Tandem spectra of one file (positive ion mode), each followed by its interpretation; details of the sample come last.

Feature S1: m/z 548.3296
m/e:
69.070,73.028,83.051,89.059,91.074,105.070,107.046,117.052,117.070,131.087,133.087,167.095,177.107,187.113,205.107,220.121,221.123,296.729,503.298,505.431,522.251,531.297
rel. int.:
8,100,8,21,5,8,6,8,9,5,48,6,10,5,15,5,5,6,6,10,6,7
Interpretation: Likely formula C23H46O13 ([M+NH4]+, ion C23H50NO13+). Retention 9.4 min.
Assigned peaks: 69.070 C5H9+; 73.028 C3H5O2+; 89.059 C4H9O2+; 105.070 C8H9+; 117.070 C9H9+; 133.087 C6H13O3+; 187.113 C13H15O+; 205.107 C9H17O5+
Possible structures for C23H46O13 [M+NH4]+ (probability): O=C(O)CCOCCOCCOCCOCCOCCOCCOCCOCCOCCOCCO (0.39); CC(OCCOCCOCCOCCOCCOCCOCCOCCOCCOCCO)C(=O)O (0.11); COC(=O)COCCOCCOCCOCCOCCOCCOCCOCCOCCOCCO (0.11); not listed (0.39)

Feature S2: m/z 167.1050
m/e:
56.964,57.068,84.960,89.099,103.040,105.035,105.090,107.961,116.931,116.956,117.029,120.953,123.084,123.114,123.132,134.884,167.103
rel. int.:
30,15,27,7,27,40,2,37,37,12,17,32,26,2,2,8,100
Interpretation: Ion formula C8H16NaO2+; adduct and structure open. Another ion of the same compound would help confirm this. Much of the strong signal is not assigned to this ion. Retention 9.4 min.

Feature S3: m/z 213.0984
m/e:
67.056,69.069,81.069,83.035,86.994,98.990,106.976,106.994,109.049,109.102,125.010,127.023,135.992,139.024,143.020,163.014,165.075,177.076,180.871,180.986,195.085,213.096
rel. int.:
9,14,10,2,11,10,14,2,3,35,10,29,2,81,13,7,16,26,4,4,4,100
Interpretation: Tentative composition C7H17O7+. This scan alone may not settle the call. Retention 9.5 min.
Assigned peaks: 127.023 C2H7O6+ (loss of C5H10O); 139.024 C3H7O6+ (loss of C4H10O); 143.020 C2H7O7+ (loss of C5H10); 177.076 C7H13O5+ (loss of 2 H2O); 213.096 C7H17O7+ (precursor)

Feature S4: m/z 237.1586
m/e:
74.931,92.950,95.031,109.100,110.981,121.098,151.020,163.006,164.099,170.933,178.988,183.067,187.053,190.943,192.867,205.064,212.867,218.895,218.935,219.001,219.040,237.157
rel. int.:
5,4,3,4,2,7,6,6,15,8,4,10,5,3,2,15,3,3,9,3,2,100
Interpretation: Ion formula C11H22N2NaO2+; adduct and structure open. Another ion of the same compound would help confirm this. Retention 9.5 min.

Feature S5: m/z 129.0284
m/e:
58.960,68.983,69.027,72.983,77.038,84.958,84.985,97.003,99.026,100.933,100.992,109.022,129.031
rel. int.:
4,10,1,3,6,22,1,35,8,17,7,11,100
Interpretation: Likely inorganic or metal-containing ion. Retention 9.6 min.

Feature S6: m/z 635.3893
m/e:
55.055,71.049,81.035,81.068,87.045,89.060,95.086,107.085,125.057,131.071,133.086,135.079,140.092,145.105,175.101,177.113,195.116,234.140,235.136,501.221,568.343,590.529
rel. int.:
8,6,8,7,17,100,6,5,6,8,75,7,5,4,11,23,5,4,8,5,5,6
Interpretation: Likely HO-PEG14-OH, OCCOCCOCCOCCOCCOCCOCCOCCOCCOCCOCCOCCOCCOCCO (C28H58O15, [M+H]+). Class: Organooxygen compounds. This scan alone may not settle the call. Retention 9.6 min.
Assigned peaks: 55.055 C4H7+; 71.049 C4H7O+; 89.060 C4H9O2+; 95.086 C7H11+; 107.085 C8H11+; 131.071 C6H11O3+; 133.086 C6H13O3+; 177.113 C8H17O4+
Possible structures for C28H58O15 [M+H]+ (probability): HO-PEG14-OH, OCCOCCOCCOCCOCCOCCOCCOCCOCCOCCOCCOCCOCCOCCO (0.77); not listed (0.23)

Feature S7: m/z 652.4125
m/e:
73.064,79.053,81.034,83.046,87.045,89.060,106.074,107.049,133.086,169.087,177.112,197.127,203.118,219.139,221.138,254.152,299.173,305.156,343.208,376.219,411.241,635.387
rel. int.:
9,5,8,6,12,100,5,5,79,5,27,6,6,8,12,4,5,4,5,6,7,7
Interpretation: [M+NH4]+ of C28H58O15; probably HO-PEG14-OH, OCCOCCOCCOCCOCCOCCOCCOCCOCCOCCOCCOCCOCCOCCO or a near isomer. Class: Organooxygen compounds. Retention 9.6 min.
Assigned peaks: 73.064 C4H9O+; 81.034 C5H5O+; 87.045 C4H7O2+; 89.060 C4H9O2+; 107.049 C7H7O+; 133.086 C6H13O3+; 169.087 C9H13O3+; 177.112 C8H17O4+; 219.139 C14H19O2+; 221.138 C10H21O5+; 635.387 C28H59O15+ (loss of NH3)
Possible structures for C28H58O15 [M+NH4]+ (probability): HO-PEG14-OH, OCCOCCOCCOCCOCCOCCOCCOCCOCCOCCOCCOCCOCCOCCO (0.41); not listed (0.59)

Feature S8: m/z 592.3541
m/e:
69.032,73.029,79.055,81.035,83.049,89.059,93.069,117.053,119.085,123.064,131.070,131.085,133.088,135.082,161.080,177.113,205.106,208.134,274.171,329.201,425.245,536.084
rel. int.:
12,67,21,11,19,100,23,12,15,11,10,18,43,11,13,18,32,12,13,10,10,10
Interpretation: Formula: undetermined. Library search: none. Retention 9.7 min.

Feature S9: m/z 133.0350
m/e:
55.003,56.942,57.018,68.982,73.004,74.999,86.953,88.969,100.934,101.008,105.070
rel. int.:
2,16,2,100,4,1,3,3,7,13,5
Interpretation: Likely magnesium adduct ion: MgC3H9O4+. Retention 9.7 min.

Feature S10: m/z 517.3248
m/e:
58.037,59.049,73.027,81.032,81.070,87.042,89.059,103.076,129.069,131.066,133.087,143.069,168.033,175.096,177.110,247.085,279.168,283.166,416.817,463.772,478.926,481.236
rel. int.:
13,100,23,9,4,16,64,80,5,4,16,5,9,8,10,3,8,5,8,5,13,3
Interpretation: Formula: undetermined. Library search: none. Retention 9.7 min.

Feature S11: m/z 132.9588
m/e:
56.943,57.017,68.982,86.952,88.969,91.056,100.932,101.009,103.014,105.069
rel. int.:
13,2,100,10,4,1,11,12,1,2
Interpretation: Likely inorganic or metal-containing ion. Retention 9.8 min.

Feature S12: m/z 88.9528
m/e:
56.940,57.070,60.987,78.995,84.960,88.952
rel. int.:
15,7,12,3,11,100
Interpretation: Likely inorganic or metal-containing ion. Retention 9.8 min.

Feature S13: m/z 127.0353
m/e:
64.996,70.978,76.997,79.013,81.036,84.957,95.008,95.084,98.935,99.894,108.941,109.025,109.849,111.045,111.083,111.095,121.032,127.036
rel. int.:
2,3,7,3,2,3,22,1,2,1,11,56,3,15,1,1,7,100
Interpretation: Likely magnesium adduct ion: MgC3H7N2O2+. This scan alone may not settle the call. Retention 9.8 min.

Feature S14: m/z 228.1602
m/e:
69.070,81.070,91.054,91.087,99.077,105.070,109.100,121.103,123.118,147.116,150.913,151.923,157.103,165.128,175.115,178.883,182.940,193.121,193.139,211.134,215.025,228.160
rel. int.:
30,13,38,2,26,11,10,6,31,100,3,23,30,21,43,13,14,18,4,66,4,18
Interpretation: Tentative composition C12H22NO3+. This scan alone may not settle the call. Retention 9.9 min.

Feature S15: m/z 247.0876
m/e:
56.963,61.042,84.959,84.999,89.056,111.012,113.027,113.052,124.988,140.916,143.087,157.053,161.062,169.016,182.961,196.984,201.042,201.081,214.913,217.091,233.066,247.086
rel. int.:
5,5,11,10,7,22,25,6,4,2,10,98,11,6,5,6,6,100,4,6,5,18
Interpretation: Likely calcium adduct ion: CaC9H19O5+. Retention 9.9 min.

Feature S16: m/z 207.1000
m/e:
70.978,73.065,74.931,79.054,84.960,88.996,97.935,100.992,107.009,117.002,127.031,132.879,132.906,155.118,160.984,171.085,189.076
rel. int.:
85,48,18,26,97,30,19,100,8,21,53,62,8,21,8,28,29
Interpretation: Tentative composition C10H16NaO3+. Another ion of the same compound would help confirm this. Much of the strong signal is not assigned to this ion. Retention 9.9 min.

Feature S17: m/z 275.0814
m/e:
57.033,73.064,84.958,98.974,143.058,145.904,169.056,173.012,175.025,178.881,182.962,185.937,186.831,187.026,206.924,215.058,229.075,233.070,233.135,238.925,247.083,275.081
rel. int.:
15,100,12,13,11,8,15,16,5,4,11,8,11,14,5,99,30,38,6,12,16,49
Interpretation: Likely calcium adduct ion: CaC10H19O6+. Retention 9.9 min.

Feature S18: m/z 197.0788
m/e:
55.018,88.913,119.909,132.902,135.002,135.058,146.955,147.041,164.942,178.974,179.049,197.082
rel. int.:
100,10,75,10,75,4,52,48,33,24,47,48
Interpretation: Tentative composition C8H14NaO4+. Another ion of the same compound would help confirm this. Much of the strong signal is not assigned to this ion. Retention 10.0 min.

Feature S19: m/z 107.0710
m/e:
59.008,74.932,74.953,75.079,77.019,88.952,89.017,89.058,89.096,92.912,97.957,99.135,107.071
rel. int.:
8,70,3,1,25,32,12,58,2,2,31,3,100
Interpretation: Ion formula C4H11O3+; adduct and structure open. This scan alone may not settle the call. Retention 10.0 min.

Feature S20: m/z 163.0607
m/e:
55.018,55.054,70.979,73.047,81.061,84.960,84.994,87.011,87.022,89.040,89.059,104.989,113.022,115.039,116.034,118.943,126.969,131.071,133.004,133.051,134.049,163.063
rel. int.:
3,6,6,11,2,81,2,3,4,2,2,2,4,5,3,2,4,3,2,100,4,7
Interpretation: Tentative composition C6H11O5+. Retention 10.0 min.
Assigned peaks: 55.054 C4H7+ (loss of C2H4O5); 115.039 C5H7O3+ (loss of CH4O2); 133.051 C5H9O4+ (loss of CH2O)

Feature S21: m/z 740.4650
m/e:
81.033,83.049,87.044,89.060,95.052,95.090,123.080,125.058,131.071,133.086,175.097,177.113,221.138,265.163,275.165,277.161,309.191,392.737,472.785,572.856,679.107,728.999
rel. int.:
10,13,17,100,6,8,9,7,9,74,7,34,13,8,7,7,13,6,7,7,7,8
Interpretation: Tentatively HO-PEG16-OH, OCCOCCOCCOCCOCCOCCOCCOCCOCCOCCOCCOCCOCCOCCOCCOCCO or a related isomer (C32H66O17, [M+NH4]+). Retention 10.1 min.
Assigned peaks: 83.049 C5H7O+; 87.044 C4H7O2+; 89.060 C4H9O2+; 131.071 C6H11O3+; 133.086 C6H13O3+; 175.097 C8H15O4+; 177.113 C8H17O4+; 221.138 C10H21O5+; 275.165 C17H23O3+; 309.191 C14H29O7+
Possible structures for C32H66O17 [M+NH4]+ (probability): HO-PEG16-OH, OCCOCCOCCOCCOCCOCCOCCOCCOCCOCCOCCOCCOCCOCCOCCOCCO (0.45); not listed (0.55)

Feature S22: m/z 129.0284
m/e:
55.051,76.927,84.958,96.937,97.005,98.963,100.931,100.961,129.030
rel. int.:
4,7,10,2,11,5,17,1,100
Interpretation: Likely inorganic or metal-containing ion. This scan alone may not settle the call. Retention 10.2 min.

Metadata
Source: Mus musculus
Acquired on: 6545 Q-TOF LC/MS
Preparation in this study: BALF extracted with chloroform-methanol-water (1:3:1); LC-MS/MS on Agilent 6545 Q-TOF, Poroshell 120 SB-C18 column (2.1 x 100 mm, 2.7 um), positive electrospray.
Treatment: untreated control
Health: healthy
Extract: chloroform-methanol-water (1:3:1)
Material: bronchoalveolar lavage fluid
Latitude and longitude as deposited: 40.00 N, 83.02 W
Dataset: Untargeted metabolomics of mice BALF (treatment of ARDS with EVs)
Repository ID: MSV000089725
